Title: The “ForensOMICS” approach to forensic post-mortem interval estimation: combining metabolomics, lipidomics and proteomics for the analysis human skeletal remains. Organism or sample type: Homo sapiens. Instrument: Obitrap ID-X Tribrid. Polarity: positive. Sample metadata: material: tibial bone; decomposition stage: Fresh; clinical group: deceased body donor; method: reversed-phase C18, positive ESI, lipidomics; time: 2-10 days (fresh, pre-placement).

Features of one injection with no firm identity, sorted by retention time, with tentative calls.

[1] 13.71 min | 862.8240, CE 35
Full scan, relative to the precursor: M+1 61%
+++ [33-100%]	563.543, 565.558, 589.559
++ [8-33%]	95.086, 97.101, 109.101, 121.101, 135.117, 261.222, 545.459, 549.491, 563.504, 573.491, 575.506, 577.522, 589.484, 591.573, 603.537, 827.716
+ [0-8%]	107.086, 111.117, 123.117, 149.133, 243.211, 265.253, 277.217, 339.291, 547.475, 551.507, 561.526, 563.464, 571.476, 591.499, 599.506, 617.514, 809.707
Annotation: Composition C55H108NO5+; not identified further.

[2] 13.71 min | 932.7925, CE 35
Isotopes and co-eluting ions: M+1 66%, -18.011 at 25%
+++ [33-100%]	603.536 [C39H71O4+], 615.500 [C39H67O5+]
++ [8-33%]	95.085 [C7H11+], 109.101 [C8H13+], 121.101, 135.117, 261.222 [C18H29O+], 265.253 [C18H33O+], 277.217 [C18H29O2+], 339.291 [C21H39O3+], 493.391, 533.422 [C33H57O5+], 599.505 [C39H67O4+], 601.520 [C39H69O4+], 605.550 [C39H73O4+], 617.515 [C39H69O5+], 633.507 [C39H69O6+], 879.744 [C57H99O6+ (loss of 2 H2O + NH3)], 881.760, 897.754 [C57H101O7+ (loss of H2O + NH3)]
+ [0-8%]	97.101 [C7H13+], 105.070 [C8H9+], 107.085 [C8H11+], 147.117 [C11H15+], 149.133 [C11H17+], 161.133 [C12H17+], 243.211 [C18H27+], 259.206 [C18H27O+], 491.376, 577.522 [C37H69O4+], 597.489, 613.484, 631.495 [C39H67O6+], 632.498, 633.578, 773.631 [C48H85O7+]
Annotation: Ion C57H106NO8+, likely [M+NH4]+ of C57H102O8; structure open. Class: Glycerolipids.

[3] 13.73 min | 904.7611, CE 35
+++ [33-100%]	603.536 [C39H71O4+], 605.550 [C39H73O4+]
++ [8-33%]	95.086 [C7H11+], 575.506 [C37H67O4+], 577.522 [C37H69O4+], 604.541
+ [0-8%]	97.101 [C7H13+], 109.101 [C8H13+], 121.101, 149.133 [C11H17+], 265.253 [C18H33O+], 277.217 [C18H29O2+], 293.212 [C18H29O3+], 599.504 [C39H67O4+], 613.485, 615.500 [C39H67O5+], 631.498, 853.729, 904.761 [precursor]
Annotation: Best ion formula, uncertain: C55H102NO8+. The spectrum may be mixed.

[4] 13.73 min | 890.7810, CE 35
+++ [33-100%]	95.086 [C7H11+], 261.222 [C18H29O+], 573.489 [C37H65O4+], 575.504 [C37H67O4+], 577.521 [C37H69O4+], 599.505, 603.536 [C39H71O4+], 617.515 [C39H69O5+], 855.745 [C55H99O6+ (loss of H2O + NH3)]
++ [8-33%]	93.070 [C7H9+], 107.086 [C8H11+], 108.960, 109.101 [C8H13+], 120.007, 121.102, 123.117 [C9H15+], 133.101 [C10H13+], 135.117, 149.133 [C11H17+], 173.100, 238.847, 241.197, 243.211 [C18H27+], 311.696, 578.526, 591.496, 837.732 [C55H97O5+ (loss of 2 H2O + NH3)]
Annotation: Ion C55H104NO7+, likely [M+NH4]+ of C55H100O7; structure open. Class: Glycerolipids. The spectrum may be mixed.

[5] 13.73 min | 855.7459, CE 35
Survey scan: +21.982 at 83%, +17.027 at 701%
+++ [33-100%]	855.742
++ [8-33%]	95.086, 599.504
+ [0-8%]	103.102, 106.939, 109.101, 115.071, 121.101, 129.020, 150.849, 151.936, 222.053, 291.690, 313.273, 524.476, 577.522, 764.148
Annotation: Best ion formula, uncertain: C55H99O6+.

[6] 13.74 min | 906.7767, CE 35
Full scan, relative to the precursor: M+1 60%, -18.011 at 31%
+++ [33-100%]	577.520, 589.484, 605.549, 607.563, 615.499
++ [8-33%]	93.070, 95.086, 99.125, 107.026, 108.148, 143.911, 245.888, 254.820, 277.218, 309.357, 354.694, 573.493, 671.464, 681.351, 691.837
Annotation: Composition C55H104NO8+; not identified further. This scan alone may not settle the call.

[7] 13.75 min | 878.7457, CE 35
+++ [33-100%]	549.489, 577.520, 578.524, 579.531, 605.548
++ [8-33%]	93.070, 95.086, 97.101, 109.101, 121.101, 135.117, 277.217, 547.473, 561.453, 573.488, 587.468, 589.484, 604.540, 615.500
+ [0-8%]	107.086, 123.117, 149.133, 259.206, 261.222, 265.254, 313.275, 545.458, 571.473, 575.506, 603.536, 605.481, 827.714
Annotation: By mass alone: 149.133 C11H17+, 123.117 C9H15+, 109.101 C8H13+, 107.086 C8H11+, 97.101 C7H13+, 95.086 C7H11+, 93.070 C7H9+. The spectrum may be mixed.

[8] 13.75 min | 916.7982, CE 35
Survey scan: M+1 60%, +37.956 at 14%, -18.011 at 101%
+++ [33-100%]	261.221 [C18H29O+], 599.504 [C39H67O4+], 601.519 [C39H69O4+], 603.536 [C39H71O4+], 617.514 [C39H69O5+], 881.759 [C57H101O6+ (loss of H2O + NH3)]
++ [8-33%]	93.070 [C7H9+], 95.086 [C7H11+], 107.086 [C8H11+], 109.101 [C8H13+], 121.101, 135.117, 149.133 [C11H17+], 161.132 [C12H17+], 163.148 [C12H19+], 243.211 [C18H27+], 265.253 [C18H33O+], 277.217 [C18H29O2+], 339.290 [C21H39O3+], 575.505 [C37H67O4+], 577.521 [C37H69O4+], 589.482 [C37H65O5+], 615.499 [C39H67O5+], 853.727 [C55H97O6+ (loss of C2H9NO)], 863.752 [C57H99O5+ (loss of 2 H2O + NH3)]
+ [0-8%]	105.070 [C8H9+], 111.117 [C8H15+], 123.117 [C9H15+], 233.227 [C17H29+], 251.236 [C17H31O+], 317.248 [C21H33O2+], 322.129 [C16H20NO6+], 405.183, 597.489, 616.506, 912.611
Annotation: Best ion formula, uncertain: C57H106NO7+.

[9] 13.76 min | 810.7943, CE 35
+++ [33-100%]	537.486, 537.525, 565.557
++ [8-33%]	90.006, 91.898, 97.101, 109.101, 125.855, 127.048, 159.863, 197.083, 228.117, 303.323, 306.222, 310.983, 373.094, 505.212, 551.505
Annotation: Best ion formula, uncertain: C51H104NO5+.

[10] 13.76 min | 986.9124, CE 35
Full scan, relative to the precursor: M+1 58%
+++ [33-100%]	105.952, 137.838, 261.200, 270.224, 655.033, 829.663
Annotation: Best ion formula, uncertain: C63H120NO6+. Some main peaks are unassigned, so the spectrum may be mixed.

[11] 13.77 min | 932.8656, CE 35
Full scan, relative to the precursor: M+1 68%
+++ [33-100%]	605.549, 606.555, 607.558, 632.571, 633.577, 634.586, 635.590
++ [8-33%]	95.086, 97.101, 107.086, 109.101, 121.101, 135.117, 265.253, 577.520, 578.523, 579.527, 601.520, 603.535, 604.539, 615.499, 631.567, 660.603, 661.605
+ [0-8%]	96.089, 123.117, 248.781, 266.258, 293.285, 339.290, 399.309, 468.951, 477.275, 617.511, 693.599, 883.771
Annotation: Composition C59H114NO6+; not identified further.

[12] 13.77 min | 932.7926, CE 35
+++ [33-100%]	603.536 [C39H71O4+], 605.552 [C39H73O4+], 615.500 [C39H67O5+], 631.568 [C41H75O4+], 633.583 [C41H77O4+]
++ [8-33%]	95.086 [C7H11+], 109.101 [C8H13+], 121.101, 277.217 [C18H29O2+], 339.291 [C21H39O3+], 577.520 [C37H69O4+], 599.504 [C39H67O4+], 601.521 [C39H69O4+], 659.599 [C43H79O4+], 881.760
+ [0-8%]	97.101 [C7H13+], 107.086 [C8H11+], 123.117 [C9H15+], 135.117, 261.222 [C18H29O+], 265.253 [C18H33O+], 617.515 [C39H69O5+], 879.745 [C57H99O6+ (loss of 2 H2O + NH3)]
Annotation: Ion C57H106NO8+, likely [M+NH4]+ of C57H102O8; structure open. Class: Glycerolipids. This scan alone may not settle the call. The spectrum may be mixed.

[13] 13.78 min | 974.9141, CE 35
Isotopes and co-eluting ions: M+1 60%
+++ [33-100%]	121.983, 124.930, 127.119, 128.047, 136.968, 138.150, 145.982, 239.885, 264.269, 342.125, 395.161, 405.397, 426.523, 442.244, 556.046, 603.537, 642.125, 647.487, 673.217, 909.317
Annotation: Composition C62H120NO6+; not identified further. Some main peaks are unassigned, so the spectrum may be mixed.

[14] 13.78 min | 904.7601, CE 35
+++ [33-100%]	603.536 [C39H71O4+], 605.550 [C39H73O4+]
++ [8-33%]	95.086 [C7H11+], 109.101 [C8H13+], 575.505 [C37H67O4+], 604.540
+ [0-8%]	97.101 [C7H13+], 121.101, 133.086, 135.117, 149.133 [C11H17+], 177.113, 265.253 [C18H33O+], 293.211 [C18H29O3+], 577.520 [C37H69O4+], 613.485, 631.494 [C39H67O6+], 631.567 [C41H75O4+], 887.668
Annotation: Best ion formula, uncertain: C55H102NO8+. The spectrum may be mixed.

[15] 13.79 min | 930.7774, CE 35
+++ [33-100%]	601.521 [C39H69O4+], 603.536 [C39H71O4+], 613.484 [C39H65O5+], 631.494 [C39H67O6+], 631.567 [C41H75O4+]
++ [8-33%]	95.086 [C7H11+], 109.101 [C8H13+], 121.101, 135.117, 218.194, 265.253 [C18H33O+], 268.823, 277.217 [C18H29O2+], 293.212 [C18H29O3+], 297.050, 330.164, 334.876, 346.926, 477.162, 520.134, 533.584, 575.505 [C37H67O4+], 597.489 [C39H65O4+], 615.501 [C39H67O5+], 625.274, 895.745
+ [0-8%]	97.101 [C7H13+], 107.086 [C8H11+], 123.117 [C9H15+], 126.151
Annotation: Best ion formula, uncertain: C57H104NO8+. The spectrum may be mixed.

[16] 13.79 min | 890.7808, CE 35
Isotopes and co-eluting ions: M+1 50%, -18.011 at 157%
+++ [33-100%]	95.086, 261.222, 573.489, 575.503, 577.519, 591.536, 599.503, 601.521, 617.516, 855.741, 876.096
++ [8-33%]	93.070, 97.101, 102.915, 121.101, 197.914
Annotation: Precursor loses H2O + NH3 to 855.741. By mass alone: 97.101 C7H13+, 95.086 C7H11+, 93.070 C7H9+. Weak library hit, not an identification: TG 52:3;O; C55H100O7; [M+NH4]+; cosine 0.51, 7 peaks.
